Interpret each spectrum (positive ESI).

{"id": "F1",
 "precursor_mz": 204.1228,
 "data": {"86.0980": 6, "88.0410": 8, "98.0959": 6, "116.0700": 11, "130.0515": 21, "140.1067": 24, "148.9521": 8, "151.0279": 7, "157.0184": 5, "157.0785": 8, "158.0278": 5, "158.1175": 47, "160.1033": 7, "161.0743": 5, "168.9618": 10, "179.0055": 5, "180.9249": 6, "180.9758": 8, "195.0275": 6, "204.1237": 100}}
The ion is C9H18NO4+. Retention 36 s.

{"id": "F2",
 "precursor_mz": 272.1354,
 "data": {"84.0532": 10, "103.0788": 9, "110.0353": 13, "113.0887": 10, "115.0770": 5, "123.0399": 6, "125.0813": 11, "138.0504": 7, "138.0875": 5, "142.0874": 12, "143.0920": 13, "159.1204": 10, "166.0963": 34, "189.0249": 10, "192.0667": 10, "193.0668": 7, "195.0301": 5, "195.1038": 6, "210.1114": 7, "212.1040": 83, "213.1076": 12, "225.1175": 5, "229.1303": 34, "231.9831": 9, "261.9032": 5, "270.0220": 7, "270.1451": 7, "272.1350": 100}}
Precursor loses HNCO to 229.1303, C5H7NO3 to 143.0920. Low-mass fragments fit 143.0920 C5H11N4O+, 125.0813 C5H9N4+. Formula: undetermined. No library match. Retention 39 s.

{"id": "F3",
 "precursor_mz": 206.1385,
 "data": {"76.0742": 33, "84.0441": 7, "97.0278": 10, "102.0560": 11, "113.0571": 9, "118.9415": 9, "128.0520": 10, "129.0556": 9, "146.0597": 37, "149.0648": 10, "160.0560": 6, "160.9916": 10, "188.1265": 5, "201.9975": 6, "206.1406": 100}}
Precursor loses H2O to 188.1265. Formula: undetermined. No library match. Retention 74 s.

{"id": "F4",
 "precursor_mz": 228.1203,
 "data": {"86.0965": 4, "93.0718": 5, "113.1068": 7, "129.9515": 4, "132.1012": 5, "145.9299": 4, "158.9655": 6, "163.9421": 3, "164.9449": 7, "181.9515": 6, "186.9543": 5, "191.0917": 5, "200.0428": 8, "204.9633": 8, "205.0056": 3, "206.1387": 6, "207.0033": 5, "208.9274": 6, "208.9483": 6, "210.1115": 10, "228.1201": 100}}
Ion formula probably C9H19NNaO4+. This ion alone may not settle the call. Retention 78 s.

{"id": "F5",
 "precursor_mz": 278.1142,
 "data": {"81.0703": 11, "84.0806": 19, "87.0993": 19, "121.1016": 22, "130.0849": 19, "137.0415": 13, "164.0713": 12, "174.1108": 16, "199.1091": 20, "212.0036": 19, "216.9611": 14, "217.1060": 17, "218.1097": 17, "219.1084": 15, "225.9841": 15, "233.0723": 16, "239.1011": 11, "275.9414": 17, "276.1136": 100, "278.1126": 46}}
Low-mass fragments fit 121.1016 C9H13+, 84.0806 C5H10N+, 81.0703 C6H9+. Formula: undetermined. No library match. Retention 127 s.

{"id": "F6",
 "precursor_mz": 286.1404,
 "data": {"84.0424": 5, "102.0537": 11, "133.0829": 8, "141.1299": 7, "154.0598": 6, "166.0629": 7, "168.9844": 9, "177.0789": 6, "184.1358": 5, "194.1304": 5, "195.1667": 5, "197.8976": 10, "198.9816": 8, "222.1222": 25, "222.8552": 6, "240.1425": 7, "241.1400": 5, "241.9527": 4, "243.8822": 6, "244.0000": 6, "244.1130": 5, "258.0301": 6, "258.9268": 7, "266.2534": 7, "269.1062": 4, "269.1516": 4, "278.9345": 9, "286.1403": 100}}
Ion formula probably C12H20N3O5+. This scan alone may not settle the call. Retention 129 s.

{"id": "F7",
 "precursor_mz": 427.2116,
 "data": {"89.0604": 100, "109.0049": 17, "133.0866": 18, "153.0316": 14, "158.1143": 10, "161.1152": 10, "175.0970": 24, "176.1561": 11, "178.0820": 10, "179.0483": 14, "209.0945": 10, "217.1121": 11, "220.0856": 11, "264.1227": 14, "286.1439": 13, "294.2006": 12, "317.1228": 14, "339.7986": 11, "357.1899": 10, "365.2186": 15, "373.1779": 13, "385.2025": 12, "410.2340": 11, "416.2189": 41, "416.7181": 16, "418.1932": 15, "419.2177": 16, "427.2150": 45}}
Precursor loses 3 H2O to 373.1779. Low-mass fragments fit 89.0604 C4H9O2+. Formula: undetermined. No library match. Retention 176 s.

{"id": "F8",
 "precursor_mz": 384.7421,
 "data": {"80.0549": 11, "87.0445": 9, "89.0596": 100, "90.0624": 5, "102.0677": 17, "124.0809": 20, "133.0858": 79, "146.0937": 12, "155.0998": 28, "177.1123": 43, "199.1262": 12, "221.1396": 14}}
Low-mass fragments fit 89.0596 C4H9O2+, 87.0445 C4H7O2+. Formula: undetermined. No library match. Retention 198 s.

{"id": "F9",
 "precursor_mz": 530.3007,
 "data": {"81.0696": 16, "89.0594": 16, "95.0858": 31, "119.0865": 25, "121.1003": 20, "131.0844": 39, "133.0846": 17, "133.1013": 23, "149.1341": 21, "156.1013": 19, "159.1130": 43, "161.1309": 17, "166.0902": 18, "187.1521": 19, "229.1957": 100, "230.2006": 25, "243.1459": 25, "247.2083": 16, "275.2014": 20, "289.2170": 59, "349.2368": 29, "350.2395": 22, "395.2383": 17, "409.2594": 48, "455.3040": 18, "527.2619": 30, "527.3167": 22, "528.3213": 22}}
Low-mass fragments fit 131.0844 C10H11+, 121.1003 C9H13+, 95.0858 C7H11+, 89.0594 C4H9O2+, 81.0696 C6H9+. Formula: undetermined. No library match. Retention 362 s.

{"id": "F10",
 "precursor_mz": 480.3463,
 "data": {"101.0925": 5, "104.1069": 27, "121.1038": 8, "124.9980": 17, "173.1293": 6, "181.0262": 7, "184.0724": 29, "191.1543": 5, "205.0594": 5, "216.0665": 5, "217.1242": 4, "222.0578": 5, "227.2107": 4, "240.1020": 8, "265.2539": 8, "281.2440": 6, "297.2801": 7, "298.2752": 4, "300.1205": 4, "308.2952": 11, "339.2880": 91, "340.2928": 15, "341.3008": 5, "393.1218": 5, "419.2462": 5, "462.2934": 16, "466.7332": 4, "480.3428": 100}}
Likely the lipid LPC O-16:1 (C24H50NO6P, [M+H]+). Estimated probability 0.75. Retention 363 s.
Peak assignments: 480.3428: precursor; 339.2880: C21H39O3+; 308.2952: C20H38NO+; 298.2752: C18H36NO2+; 297.2801: C19H37O2+; 184.0724: C5H15NO4P+; 181.0262: C5H10O5P+; 104.1069: C5H14NO+

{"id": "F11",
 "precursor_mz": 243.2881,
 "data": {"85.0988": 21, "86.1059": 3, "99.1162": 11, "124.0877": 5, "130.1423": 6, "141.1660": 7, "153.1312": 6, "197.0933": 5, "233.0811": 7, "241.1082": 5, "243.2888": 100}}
Ion formula probably C16H36N+. What was isolated is the M+1 isotope of that ion. Retention 422 s.

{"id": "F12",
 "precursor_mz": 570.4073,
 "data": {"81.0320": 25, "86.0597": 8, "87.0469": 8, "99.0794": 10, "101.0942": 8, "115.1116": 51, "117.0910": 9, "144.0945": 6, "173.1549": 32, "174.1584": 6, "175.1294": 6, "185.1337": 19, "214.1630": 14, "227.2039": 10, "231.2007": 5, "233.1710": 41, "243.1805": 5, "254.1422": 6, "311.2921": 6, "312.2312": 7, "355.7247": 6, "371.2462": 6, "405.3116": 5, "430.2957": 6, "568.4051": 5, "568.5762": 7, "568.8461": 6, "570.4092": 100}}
Low-mass fragments fit 117.0910 C6H13O2+, 86.0597 C4H8NO+. Formula: undetermined. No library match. Retention 514 s.

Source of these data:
Organism: Homo sapiens
Mass spectrometer: maXis impact HD
Sample: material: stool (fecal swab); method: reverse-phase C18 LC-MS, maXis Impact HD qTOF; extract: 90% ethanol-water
Study: American Gut Phase 1 - Metabolomics
